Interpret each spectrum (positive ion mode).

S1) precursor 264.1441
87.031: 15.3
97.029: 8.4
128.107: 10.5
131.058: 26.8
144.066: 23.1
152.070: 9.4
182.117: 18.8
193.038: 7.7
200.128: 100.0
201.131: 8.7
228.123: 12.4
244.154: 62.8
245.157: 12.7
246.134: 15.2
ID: C11H22NO6+; most likely C11H21NO6 as [M+H]+. No structure assigned. Likely class: Carboxylic acids and derivatives. A better scan would help confirm this. Eluted at 0.5 min.
Peak formulas, by exact mass: 97.029: C5H5O2+ loss of C6H17NO4 | 128.107: C7H14NO+ loss of C4H8O5 | 144.066: C6H10NO3+ loss of C5H12O3 | 182.117: C10H16NO2+ loss of CH6O4 | 200.128: C10H18NO3+ loss of CH2O2 + H2O | 228.123: C11H18NO4+ loss of 2 H2O | 246.134: C11H20NO5+ loss of H2O
Candidates for C11H21NO6 [M+H]+, with the chance of each: CC(C)CC(NCC(=O)C(O)C(O)CO)C(=O)O: 0.17 | CC(C)CC(NCC1(O)OCC(O)C1O)C(=O)O (in silico): 0.15 | not listed: 0.68

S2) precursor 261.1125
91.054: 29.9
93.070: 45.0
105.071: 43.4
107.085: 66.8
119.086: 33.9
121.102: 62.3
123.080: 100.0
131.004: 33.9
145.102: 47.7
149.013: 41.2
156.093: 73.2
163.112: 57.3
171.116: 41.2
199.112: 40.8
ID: Ion formula C15H17O4+; adduct and structure open. Eluted at 2.8 min.
Peak formulas, by exact mass: 91.054: C7H7+ loss of C8H10O4 | 93.070: C7H9+ loss of C8H8O4 | 105.071: C8H9+ loss of C7H8O4 | 107.085: C8H11+ loss of C7H6O4 | 119.086: C9H11+ loss of C6H6O4 | 121.102: C9H13+ loss of C6H4O4 | 145.102: C11H13+ loss of C4H4O4 | 156.093: C12H12+• | 163.112: C11H15O+ loss of C4H2O3 | 171.116: C13H15+ loss of C2H2O4 | 199.112: C14H15O+ loss of CH2O3

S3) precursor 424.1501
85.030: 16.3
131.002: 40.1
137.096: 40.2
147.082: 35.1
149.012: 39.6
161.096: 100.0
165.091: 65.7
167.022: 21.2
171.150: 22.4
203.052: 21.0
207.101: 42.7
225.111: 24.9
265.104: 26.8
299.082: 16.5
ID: Small ions: 171.150 C9H19N2O+, 137.096 C9H13O+. Eluted at 3.2 min.

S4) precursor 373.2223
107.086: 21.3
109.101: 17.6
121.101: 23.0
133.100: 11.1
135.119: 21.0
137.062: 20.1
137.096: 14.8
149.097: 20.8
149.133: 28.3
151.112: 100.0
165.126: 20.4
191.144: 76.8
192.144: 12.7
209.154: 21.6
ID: Small ions: 149.133 C11H17+, 107.086 C8H11+. Eluted at 3.5 min.

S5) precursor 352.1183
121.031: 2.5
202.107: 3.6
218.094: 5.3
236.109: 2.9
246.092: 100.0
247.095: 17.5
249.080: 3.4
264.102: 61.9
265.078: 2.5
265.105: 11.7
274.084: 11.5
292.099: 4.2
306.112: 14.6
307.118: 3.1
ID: C20H18NO5+; most likely C20H17NO5 as [M+H]+. No structure assigned. Eluted at 3.6 min.
Peak formulas, by exact mass: 246.092: C17H12NO+ loss of C3H6O4 | 264.102: C17H14NO2+ loss of C3H4O3 | 274.084: C15H14O5+•

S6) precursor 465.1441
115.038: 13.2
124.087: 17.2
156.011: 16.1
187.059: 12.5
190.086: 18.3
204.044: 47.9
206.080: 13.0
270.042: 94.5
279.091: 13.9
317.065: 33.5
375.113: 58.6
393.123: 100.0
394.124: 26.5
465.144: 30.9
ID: Small ions: 124.087 C6H10N3+. Eluted at 3.8 min.

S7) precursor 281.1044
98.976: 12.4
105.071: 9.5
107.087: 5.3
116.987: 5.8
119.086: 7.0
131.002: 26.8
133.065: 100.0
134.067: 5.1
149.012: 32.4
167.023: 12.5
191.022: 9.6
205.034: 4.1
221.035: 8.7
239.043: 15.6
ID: Small ions: 119.086 C9H11+, 105.071 C8H9+. Eluted at 5.5 min.

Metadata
Organism or sample type: Malus domestica
Instrument: maXis
Study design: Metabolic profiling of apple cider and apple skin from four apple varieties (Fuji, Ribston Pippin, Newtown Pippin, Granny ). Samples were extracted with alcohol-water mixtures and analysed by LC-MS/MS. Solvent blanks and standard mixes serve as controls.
Run details: material: apple cider; strain: Ribston Pippin
Repository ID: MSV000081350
